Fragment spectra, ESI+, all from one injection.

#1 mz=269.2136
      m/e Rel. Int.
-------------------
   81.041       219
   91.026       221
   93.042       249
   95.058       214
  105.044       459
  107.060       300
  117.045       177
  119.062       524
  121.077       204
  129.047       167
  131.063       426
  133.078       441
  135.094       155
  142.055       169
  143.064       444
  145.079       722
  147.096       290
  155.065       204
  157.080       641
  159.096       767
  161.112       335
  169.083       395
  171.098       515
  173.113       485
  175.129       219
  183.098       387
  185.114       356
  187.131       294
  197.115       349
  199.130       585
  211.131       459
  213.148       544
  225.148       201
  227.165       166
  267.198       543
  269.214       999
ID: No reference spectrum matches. Formula: undetermined. RT = 310 s

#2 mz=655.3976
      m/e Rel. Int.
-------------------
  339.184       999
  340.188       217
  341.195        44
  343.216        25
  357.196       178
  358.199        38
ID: The ion is C40H56NaO6+. Some main peaks are unassigned, so the spectrum may be mixed. RT = 291 s

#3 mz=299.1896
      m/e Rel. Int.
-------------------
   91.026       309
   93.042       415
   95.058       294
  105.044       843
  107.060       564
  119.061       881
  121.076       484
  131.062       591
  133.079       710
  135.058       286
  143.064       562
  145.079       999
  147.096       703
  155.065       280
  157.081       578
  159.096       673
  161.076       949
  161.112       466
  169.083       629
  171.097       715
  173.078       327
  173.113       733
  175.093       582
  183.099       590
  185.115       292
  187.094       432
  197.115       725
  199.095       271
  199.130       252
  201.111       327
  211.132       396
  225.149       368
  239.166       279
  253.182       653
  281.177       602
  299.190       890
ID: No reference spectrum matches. Formula: undetermined. Neutral losses: H2O to 281.177. RT = 292 s

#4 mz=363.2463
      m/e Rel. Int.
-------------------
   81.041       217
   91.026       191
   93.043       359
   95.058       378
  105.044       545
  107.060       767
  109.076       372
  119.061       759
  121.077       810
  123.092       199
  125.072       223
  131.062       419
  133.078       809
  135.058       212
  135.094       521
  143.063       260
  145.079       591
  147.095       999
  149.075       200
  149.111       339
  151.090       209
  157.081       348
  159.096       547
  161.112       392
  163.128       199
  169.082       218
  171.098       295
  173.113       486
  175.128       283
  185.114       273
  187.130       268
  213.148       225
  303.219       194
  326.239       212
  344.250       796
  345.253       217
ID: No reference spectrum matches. Formula: undetermined. Fragments with one fitting formula: 123.092 C7H11N2+, 109.076 C6H9N2+, 107.060 C6H7N2+. RT = 294 s

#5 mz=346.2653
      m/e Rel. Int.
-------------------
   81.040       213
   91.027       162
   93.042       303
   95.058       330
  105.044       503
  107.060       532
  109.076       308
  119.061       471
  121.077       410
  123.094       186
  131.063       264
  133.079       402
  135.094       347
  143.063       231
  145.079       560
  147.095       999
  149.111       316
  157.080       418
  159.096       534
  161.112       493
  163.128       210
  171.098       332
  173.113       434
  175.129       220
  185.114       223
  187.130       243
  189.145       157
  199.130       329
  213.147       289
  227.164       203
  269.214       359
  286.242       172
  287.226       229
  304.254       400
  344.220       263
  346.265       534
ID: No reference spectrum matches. Formula: undetermined. Neutral losses: C2H2O to 304.254. Fragments with one fitting formula: 119.061 C7H7N2+, 109.076 C6H9N2+. RT = 330 s

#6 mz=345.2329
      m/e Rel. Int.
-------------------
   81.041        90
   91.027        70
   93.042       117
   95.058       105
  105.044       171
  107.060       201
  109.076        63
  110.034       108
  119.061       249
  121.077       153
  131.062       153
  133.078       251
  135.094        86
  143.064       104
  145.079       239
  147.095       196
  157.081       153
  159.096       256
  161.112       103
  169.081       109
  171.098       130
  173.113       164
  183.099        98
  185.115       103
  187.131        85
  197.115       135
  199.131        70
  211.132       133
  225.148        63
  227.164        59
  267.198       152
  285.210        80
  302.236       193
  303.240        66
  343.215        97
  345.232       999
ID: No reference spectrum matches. Formula: undetermined. Neutral losses: C2H4O2 to 285.210. Fragments with one fitting formula: 110.034 C4H4N3O+, 109.076 C6H9N2+. RT = 297 s

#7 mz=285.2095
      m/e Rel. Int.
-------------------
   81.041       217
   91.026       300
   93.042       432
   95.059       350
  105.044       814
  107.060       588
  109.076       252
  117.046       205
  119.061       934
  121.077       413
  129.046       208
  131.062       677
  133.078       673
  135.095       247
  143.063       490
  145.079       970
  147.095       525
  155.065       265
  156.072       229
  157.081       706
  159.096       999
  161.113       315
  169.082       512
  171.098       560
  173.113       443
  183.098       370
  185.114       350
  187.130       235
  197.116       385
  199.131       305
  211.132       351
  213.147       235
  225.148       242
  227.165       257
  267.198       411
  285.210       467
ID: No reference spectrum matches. Formula: undetermined. Neutral losses: H2O to 267.198. Fragments with one fitting formula: 119.061 C7H7N2+, 109.076 C6H9N2+. RT = 301 s

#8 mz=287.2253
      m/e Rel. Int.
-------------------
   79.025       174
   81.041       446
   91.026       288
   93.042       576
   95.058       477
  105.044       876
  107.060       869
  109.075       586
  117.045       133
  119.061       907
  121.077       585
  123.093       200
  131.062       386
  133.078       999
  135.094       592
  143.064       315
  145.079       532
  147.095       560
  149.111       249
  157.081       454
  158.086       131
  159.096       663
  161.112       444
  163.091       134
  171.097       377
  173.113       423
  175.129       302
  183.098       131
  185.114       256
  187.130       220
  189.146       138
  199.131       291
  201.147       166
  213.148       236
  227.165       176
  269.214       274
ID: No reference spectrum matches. Formula: undetermined. Neutral losses: H2O to 269.214. Fragments with one fitting formula: 117.045 C7H5N2+. RT = 316 s

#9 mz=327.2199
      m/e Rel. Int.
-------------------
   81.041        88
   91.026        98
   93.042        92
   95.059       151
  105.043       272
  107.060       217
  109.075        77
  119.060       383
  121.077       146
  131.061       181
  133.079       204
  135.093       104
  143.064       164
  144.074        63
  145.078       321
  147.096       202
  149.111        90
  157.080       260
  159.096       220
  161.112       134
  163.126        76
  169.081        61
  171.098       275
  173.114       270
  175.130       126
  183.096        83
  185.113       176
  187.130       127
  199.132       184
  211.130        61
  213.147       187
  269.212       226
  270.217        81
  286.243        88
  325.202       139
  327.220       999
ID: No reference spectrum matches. Formula: undetermined. Fragments with one fitting formula: 119.060 C7H7N2+, 107.060 C6H7N2+. RT = 319 s

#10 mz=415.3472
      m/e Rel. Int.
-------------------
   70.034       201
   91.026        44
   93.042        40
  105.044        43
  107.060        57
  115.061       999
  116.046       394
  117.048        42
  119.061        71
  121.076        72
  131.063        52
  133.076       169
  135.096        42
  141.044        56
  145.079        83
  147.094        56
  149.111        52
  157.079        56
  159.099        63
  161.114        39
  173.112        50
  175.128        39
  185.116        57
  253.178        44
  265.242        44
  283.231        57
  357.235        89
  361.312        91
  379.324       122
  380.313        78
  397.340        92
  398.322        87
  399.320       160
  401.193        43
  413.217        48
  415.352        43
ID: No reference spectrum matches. Formula: undetermined. Fragments with one fitting formula: 107.060 C6H7N2+. RT = 314 s

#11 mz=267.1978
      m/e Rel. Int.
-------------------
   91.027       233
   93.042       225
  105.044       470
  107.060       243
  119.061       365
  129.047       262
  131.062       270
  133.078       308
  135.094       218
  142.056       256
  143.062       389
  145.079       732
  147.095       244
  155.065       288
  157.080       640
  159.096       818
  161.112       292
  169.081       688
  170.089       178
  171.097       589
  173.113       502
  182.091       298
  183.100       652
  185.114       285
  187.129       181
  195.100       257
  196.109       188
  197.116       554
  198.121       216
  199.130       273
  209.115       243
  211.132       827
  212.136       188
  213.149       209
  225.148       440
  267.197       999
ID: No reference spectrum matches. Formula: undetermined. RT = 313 s

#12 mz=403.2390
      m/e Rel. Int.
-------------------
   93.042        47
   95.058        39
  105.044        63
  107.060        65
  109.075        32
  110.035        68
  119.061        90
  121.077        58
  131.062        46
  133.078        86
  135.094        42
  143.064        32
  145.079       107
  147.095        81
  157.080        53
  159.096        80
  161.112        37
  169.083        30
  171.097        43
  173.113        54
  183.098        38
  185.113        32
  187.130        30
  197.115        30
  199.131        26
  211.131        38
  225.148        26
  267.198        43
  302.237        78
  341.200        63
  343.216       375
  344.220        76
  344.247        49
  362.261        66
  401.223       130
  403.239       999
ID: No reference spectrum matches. Formula: undetermined. Fragments with one fitting formula: 119.061 C7H7N2+, 110.035 C4H4N3O+. RT = 299 s

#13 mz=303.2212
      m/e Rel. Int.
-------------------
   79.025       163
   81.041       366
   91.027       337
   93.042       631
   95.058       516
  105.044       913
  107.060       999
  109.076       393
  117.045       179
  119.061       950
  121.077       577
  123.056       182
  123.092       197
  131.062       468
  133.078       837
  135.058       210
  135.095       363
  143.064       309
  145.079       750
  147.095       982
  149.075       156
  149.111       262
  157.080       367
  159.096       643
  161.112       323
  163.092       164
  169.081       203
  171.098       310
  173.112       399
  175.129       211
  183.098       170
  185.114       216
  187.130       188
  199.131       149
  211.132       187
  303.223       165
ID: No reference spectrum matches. Formula: undetermined. RT = 315 s

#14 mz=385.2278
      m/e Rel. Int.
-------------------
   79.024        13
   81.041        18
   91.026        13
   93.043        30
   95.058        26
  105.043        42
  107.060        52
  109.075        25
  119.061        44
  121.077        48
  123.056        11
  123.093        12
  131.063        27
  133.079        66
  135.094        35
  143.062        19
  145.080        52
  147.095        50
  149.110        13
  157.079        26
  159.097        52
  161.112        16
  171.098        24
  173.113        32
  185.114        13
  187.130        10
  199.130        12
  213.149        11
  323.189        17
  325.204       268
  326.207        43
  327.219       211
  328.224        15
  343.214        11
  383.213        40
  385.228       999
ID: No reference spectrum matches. Formula: undetermined. Fragments with one fitting formula: 119.061 C7H7N2+, 107.060 C6H7N2+. RT = 294 s

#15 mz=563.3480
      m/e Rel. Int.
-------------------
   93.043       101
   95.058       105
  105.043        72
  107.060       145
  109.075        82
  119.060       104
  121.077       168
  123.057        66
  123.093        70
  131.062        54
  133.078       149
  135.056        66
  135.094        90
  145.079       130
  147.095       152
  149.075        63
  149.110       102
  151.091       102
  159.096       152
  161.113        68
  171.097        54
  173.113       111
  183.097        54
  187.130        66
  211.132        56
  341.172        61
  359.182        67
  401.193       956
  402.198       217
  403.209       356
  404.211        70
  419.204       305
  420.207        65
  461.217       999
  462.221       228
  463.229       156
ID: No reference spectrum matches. Formula: undetermined. Fragments with one fitting formula: 119.060 C7H7N2+, 107.060 C6H7N2+. RT = 306 s

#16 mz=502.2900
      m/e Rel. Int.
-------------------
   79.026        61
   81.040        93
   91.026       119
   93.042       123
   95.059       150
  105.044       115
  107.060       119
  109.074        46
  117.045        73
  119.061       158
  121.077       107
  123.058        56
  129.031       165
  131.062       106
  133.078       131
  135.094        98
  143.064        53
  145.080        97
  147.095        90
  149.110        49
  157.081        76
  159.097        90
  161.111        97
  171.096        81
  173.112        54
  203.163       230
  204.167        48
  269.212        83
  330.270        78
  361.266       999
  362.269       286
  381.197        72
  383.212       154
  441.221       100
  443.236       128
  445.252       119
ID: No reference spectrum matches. Formula: undetermined. Fragments with one fitting formula: 117.045 C7H5N2+. RT = 302 s

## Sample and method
Sample origin: Sarcophyton glaucum
Acquired on: maXis
Material: soft coral crude extract
Extract: dichloromethane-methanol (1:1)
Method: C18 reverse phase, ESI positive, maXis
Latitude and longitude as deposited: 7.34 N, 134.43 E
Setting: Pinchers
Strain: S. glaucum clade D
Dataset: Sarcophyton coral samples from Palau
